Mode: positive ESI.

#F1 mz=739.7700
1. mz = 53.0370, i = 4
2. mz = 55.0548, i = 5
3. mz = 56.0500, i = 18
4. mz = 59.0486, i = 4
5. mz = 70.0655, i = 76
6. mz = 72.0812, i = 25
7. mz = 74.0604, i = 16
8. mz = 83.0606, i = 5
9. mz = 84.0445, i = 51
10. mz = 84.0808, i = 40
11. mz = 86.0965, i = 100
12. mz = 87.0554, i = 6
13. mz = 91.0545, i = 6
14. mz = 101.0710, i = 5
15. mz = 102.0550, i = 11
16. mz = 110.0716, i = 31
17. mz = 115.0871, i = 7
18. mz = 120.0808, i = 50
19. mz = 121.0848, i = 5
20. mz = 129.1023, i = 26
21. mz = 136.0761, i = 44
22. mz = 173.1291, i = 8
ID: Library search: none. No confident formula. Fragments with one fitting formula: 173.1291 C8H17N2O2+, 136.0761 C8H10NO+, 129.1023 C6H13N2O+, 120.0808 C8H10N+, 115.0871 C5H11N2O+, 110.0716 C5H8N3+, 102.0550 C4H8NO2+, 101.0710 C4H9N2O+, 91.0545 C7H7+, 87.0554 C3H7N2O+, 86.0965 C5H12N+, 84.0808 C5H10N+, 84.0445 C4H6NO+, 83.0606 C4H7N2+, 74.0604 C3H8NO+, 72.0812 C4H10N+, 70.0655 C4H8N+, 56.0500 C3H6N+. Often a marker: 136.0761 (tyrosine immonium), 120.0808 (phenylalanine immonium), 110.0716 (histidine immonium); isomers are possible. tR 4.6 min.

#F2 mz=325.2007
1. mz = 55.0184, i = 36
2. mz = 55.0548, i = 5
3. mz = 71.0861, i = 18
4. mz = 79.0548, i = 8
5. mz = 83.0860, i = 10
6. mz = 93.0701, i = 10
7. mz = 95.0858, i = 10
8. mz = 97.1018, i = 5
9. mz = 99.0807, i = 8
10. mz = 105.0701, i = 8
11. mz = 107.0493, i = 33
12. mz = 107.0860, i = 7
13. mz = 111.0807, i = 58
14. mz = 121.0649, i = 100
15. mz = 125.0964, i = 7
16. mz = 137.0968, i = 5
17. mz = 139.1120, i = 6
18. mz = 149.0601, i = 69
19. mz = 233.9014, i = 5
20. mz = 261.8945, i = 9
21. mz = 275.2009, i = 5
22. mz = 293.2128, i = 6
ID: Best ion formula, uncertain: C18H29O5+. This ion alone may not settle the call. Confidence 0.62. tR 5.5 min.
Annotated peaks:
  149.0601 C9H9O2+
  139.1120 C9H15O+
  137.0968 C9H13O+
  125.0964 C8H13O+
  121.0649 C8H9O+
  111.0807 C7H11O+
  107.0860 C8H11+
  107.0493 C7H7O+
  105.0701 C8H9+
  99.0807 C6H11O+
  97.1018 C7H13+
  95.0858 C7H11+
  93.0701 C7H9+
  83.0860 C6H11+
  79.0548 C6H7+
  71.0861 C5H11+
  55.0548 C4H7+
  55.0184 C3H3O+

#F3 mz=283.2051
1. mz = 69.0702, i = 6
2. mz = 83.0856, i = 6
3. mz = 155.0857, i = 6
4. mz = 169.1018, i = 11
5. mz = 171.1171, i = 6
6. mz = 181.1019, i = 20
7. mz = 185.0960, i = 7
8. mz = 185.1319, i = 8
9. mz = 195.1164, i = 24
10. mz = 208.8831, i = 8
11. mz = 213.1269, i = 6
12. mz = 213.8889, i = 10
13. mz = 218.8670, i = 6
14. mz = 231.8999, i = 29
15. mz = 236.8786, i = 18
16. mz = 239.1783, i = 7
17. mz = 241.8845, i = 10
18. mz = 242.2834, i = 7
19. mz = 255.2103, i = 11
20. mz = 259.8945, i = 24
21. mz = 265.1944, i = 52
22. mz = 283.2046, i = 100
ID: Best ion formula, uncertain: C20H27O+. This scan alone may not settle the call. Confidence 0.83. tR 6.8 min.
Annotated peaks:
  283.2046 precursor
  265.1944 C20H25+ (H2O lost)
  255.2103 C19H27+ (CO lost)
  213.1269 C15H17O+ (C5H10 lost)
  195.1164 C15H15+ (C5H12O lost)
  185.1319 C14H17+ (C6H10O lost)
  185.0960 C13H13O+ (C7H14 lost)
  181.1019 C14H13+
  171.1171 C13H15+
  169.1018 C13H13+
  155.0857 C12H11+
  83.0856 C6H11+
  69.0702 C5H9+

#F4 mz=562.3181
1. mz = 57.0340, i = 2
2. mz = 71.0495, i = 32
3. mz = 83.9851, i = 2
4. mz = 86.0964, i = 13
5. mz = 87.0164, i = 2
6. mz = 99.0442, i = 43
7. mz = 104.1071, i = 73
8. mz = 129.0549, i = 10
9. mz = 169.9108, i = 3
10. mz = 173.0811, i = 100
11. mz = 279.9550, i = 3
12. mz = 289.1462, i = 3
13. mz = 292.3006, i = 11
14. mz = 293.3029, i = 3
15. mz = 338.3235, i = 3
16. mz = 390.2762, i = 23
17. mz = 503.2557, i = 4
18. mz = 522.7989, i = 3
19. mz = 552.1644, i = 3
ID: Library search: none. Formula candidates: C34H44NO6+ (score 0.15, explains 76%). Fragments with one fitting formula: 173.0811 C8H13O4+, 129.0549 C6H9O3+, 104.1071 C5H14NO+, 99.0442 C5H7O2+, 86.0964 C5H12N+, 71.0495 C4H7O+. Often a marker: 104.1071 (choline); isomers are possible. tR 6.9 min.

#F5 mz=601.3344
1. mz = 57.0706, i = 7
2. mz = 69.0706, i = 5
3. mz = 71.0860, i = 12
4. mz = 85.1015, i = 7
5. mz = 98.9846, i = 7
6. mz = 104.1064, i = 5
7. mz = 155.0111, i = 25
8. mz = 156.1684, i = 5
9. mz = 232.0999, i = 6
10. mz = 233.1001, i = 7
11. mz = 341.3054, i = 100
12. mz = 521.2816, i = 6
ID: Tentatively the lipid LPI 18:0 (C27H53O12P, [M+H]+). Confidence 0.69. tR 7.2 min.
Annotated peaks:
  341.3054 C21H41O3+
  155.0111 C3H8O5P+
  98.9846 H4O4P+
  85.1015 C6H13+
  71.0860 C5H11+
  69.0706 C5H9+
  57.0706 C4H9+

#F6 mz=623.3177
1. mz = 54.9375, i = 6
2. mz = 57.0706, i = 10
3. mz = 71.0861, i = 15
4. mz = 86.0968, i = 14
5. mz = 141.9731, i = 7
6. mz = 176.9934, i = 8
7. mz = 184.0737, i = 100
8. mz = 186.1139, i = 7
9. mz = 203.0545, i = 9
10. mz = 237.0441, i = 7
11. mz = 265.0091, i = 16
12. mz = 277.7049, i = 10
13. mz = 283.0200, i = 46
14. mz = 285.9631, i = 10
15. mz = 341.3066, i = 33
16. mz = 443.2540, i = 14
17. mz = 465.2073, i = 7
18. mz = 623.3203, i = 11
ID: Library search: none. No confident formula. Precursor loses C6H12O6 to 443.2540. Fragments with one fitting formula: 86.0968 C5H12N+, 71.0861 C5H11+. tR 7.2 min.

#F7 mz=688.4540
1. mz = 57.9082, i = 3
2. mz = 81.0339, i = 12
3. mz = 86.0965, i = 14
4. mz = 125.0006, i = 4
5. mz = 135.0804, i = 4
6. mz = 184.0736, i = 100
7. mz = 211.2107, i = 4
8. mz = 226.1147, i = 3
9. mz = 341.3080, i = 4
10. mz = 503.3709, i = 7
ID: Tentatively the lipid PC 28:3;O (C36H66NO9P, [M+H]+). This ion alone may not settle the call. Confidence 0.60. tR 7.5 min.
Annotated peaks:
  184.0736 C5H15NO4P+
  86.0965 C5H12N+
  81.0339 C5H5O+

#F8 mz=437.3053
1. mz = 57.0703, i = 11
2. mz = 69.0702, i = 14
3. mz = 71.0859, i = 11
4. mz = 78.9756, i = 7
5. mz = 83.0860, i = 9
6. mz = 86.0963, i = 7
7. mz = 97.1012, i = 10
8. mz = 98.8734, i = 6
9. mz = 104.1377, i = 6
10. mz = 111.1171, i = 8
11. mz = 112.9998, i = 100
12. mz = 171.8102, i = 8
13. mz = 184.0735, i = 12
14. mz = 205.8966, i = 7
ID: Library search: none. No confident formula. Fragments with one fitting formula: 111.1171 C8H15+, 97.1012 C7H13+, 86.0963 C5H12N+, 83.0860 C6H11+, 71.0859 C5H11+, 69.0702 C5H9+, 57.0703 C4H9+. tR 8.2 min.

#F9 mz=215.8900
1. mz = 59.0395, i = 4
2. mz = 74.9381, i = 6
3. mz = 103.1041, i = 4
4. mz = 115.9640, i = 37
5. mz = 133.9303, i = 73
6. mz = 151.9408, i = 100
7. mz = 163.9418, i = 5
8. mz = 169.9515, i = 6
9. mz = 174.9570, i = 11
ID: Likely inorganic or metal-containing ion. Confidence 0.80. tR 8.4 min.

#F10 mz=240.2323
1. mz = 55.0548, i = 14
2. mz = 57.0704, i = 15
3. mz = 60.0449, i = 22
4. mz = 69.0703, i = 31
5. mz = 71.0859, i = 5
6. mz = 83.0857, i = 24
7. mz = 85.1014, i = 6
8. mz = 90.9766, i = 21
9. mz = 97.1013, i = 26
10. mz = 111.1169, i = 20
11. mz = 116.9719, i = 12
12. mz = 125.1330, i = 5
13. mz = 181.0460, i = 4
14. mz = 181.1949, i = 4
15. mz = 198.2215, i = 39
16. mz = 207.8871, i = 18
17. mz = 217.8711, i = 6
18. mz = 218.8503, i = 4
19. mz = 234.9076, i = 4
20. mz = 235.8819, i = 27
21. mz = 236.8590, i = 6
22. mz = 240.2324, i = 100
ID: Best ion formula, uncertain: C15H30NO+. Confidence 0.86. tR 11.8 min.
Chance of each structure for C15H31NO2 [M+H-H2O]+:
  Clavaminol N, CC(=O)NC(C)C(O)CCCCCCCC(C)C 0.06
  CCCCCCCCCCC(O)C(C)NC(C)=O (in silico) 0.06
  N-(11-hydroxy-11-methyldodecyl)acetamide, CC(=O)NCCCCCCCCCCC(C)(C)O (in silico) 0.03
  not listed 0.85
Annotated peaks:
  240.2324 precursor
  198.2215 C13H28N+ (C2H2O lost)
  181.1949 C13H25+ (C2H5NO lost)
  125.1330 C9H17+
  111.1169 C8H15+
  97.1013 C7H13+
  85.1014 C6H13+
  83.0857 C6H11+
  71.0859 C5H11+
  69.0703 C5H9+
  60.0449 C2H6NO+
  57.0704 C4H9+
  55.0548 C4H7+

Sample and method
Sample origin: Mus musculus
Instrument: Q Exactive
Preparation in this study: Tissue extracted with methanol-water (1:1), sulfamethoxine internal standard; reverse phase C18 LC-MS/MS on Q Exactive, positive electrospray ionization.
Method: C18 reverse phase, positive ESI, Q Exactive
Sex: female
Material: uterus
Extract: methanol-water (1:1)
Title: ABX 3D Mouse Plates 17-21
MassIVE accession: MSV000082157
